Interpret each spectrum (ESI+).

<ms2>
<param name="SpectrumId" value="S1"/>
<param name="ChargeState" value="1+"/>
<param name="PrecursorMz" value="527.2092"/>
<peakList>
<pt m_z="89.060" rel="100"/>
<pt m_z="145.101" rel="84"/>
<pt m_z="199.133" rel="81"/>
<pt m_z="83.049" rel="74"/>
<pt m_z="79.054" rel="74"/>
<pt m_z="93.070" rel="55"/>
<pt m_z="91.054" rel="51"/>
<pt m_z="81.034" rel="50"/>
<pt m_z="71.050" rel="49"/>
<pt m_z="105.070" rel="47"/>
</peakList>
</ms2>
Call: Small ions: 145.101 C11H13+, 105.070 C8H9+, 93.070 C7H9+, 91.054 C7H7+, 89.060 C4H9O2+, 83.049 C5H7O+, 81.034 C5H5O+, 79.054 C6H7+, 71.050 C4H7O+. Often a marker: 91.054 (benzyl or tropylium), 89.060 (polyethylene glycol unit); isomers are possible. Formula candidates: C29H35O7S+ (score 0.35, explains 100%); C20H35N2O14+ (score 0.33, explains 100%); C23H36NaO12+ (score 0.26, explains 100%). Retention 4.7 min.

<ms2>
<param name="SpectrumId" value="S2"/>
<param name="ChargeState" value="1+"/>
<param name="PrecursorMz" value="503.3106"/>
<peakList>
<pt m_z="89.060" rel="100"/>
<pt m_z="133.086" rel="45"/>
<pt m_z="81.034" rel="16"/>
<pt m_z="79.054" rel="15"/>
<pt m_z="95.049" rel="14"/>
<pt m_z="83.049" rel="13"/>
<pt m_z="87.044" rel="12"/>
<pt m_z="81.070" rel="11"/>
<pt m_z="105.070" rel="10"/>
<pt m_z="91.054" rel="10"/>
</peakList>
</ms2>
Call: Small ions: 105.070 C8H9+, 95.049 C6H7O+, 91.054 C7H7+, 89.060 C4H9O2+, 87.044 C4H7O2+, 83.049 C5H7O+, 81.070 C6H9+, 81.034 C5H5O+, 79.054 C6H7+. Often a marker: 89.060 (polyethylene glycol unit); isomers are possible. Retention 4.7 min.

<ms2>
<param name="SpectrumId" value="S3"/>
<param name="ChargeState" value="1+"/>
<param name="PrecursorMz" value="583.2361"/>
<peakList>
<pt m_z="143.086" rel="100" ann="C11H11+"/>
<pt m_z="95.049" rel="56" ann="C6H7O+"/>
<pt m_z="583.234" rel="50" ann="precursor"/>
<pt m_z="523.215" rel="42" ann="C24H36NaO11+"/>
<pt m_z="201.127" rel="40" ann="C14H17O+"/>
<pt m_z="89.060" rel="34" ann="C4H9O2+"/>
<pt m_z="117.070" rel="34" ann="C9H9+"/>
<pt m_z="463.195" rel="33"/>
<pt m_z="79.054" rel="31" ann="C6H7+"/>
<pt m_z="131.086" rel="26" ann="C10H11+"/>
</peakList>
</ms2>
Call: Ion formula probably C26H40NaO13+. (p = 0.74). Retention 4.7 min.

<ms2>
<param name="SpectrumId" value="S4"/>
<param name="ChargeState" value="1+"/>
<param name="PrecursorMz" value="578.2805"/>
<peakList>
<pt m_z="143.086" rel="100" ann="C11H11+"/>
<pt m_z="201.128" rel="90" ann="C14H17O+"/>
<pt m_z="95.049" rel="86" ann="C6H7O+"/>
<pt m_z="159.117" rel="34" ann="C12H15+"/>
<pt m_z="183.117" rel="25" ann="C14H15+"/>
<pt m_z="131.086" rel="23" ann="C10H11+"/>
<pt m_z="117.070" rel="23" ann="C9H9+"/>
<pt m_z="81.070" rel="23" ann="C6H9+"/>
<pt m_z="261.149" rel="21" ann="C16H21O3+"/>
<pt m_z="79.054" rel="21" ann="C6H7+"/>
</peakList>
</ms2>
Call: Likely formula C26H40O13 ([M+NH4]+, ion C26H44NO13+). (p = 0.87). Retention 4.7 min.

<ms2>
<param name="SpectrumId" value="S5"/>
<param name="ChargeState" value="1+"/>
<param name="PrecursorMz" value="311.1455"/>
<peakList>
<pt m_z="311.146" rel="100" ann="precursor"/>
<pt m_z="251.126" rel="25" ann="C12H20NaO4+"/>
<pt m_z="141.016" rel="10" ann="C4H6NaO4+"/>
<pt m_z="81.070" rel="6" ann="C6H9+"/>
<pt m_z="191.105" rel="6" ann="C10H16NaO2+"/>
<pt m_z="123.117" rel="5" ann="C9H15+"/>
<pt m_z="263.127" rel="5" ann="C13H20NaO4+"/>
<pt m_z="133.101" rel="5"/>
<pt m_z="151.112" rel="4" ann="C10H15O+"/>
<pt m_z="67.055" rel="2" ann="C5H7+"/>
</peakList>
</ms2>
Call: Ion formula probably C14H24NaO6+. (p = 0.61). Retention 4.8 min.

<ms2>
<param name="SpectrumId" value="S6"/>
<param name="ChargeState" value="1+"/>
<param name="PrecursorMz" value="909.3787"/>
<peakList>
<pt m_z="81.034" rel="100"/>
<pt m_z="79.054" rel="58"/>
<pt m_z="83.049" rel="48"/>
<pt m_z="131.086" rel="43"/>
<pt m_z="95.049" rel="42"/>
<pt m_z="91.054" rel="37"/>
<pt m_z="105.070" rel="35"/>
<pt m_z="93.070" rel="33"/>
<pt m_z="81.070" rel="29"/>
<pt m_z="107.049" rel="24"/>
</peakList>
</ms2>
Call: Small ions: 131.086 C10H11+, 107.049 C7H7O+, 105.070 C8H9+, 95.049 C6H7O+, 93.070 C7H9+, 91.054 C7H7+, 83.049 C5H7O+, 81.070 C6H9+, 81.034 C5H5O+, 79.054 C6H7+. Often a marker: 91.054 (benzyl or tropylium); isomers are possible. Retention 4.8 min.

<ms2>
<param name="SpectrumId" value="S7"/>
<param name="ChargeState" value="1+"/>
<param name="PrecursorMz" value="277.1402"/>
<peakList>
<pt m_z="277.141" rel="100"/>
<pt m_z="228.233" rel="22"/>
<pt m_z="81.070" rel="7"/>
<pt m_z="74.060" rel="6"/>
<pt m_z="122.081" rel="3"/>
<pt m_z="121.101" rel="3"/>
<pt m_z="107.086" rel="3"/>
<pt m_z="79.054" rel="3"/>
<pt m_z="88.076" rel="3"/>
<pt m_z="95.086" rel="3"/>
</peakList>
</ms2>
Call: Ion formula probably C14H22NaO4+. A better scan would help confirm this. Retention 4.8 min.

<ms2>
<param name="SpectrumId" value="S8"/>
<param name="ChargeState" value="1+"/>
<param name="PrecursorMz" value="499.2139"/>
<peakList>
<pt m_z="89.060" rel="100" ann="C4H9O2+"/>
<pt m_z="155.143" rel="65" ann="C10H19O+"/>
<pt m_z="133.086" rel="56"/>
<pt m_z="81.070" rel="47" ann="C6H9+"/>
<pt m_z="69.034" rel="46" ann="C4H5O+"/>
<pt m_z="439.195" rel="44" ann="C20H32NaO9+"/>
<pt m_z="93.070" rel="41" ann="C7H9+"/>
<pt m_z="79.054" rel="37" ann="C6H7+"/>
<pt m_z="95.049" rel="37" ann="C6H7O+"/>
<pt m_z="81.034" rel="37" ann="C5H5O+"/>
</peakList>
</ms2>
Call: Ion formula probably C22H36NaO11+. Another ion of the same compound would help confirm this. (p = 0.72). Retention 4.8 min.

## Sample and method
Organism or sample type: Homo sapiens
Instrument: Q Exactive
Material: feces
Swab type: S1
Extract: 90% ethanol
Method: C18 RP-UHPLC Q Exactive positive
Project: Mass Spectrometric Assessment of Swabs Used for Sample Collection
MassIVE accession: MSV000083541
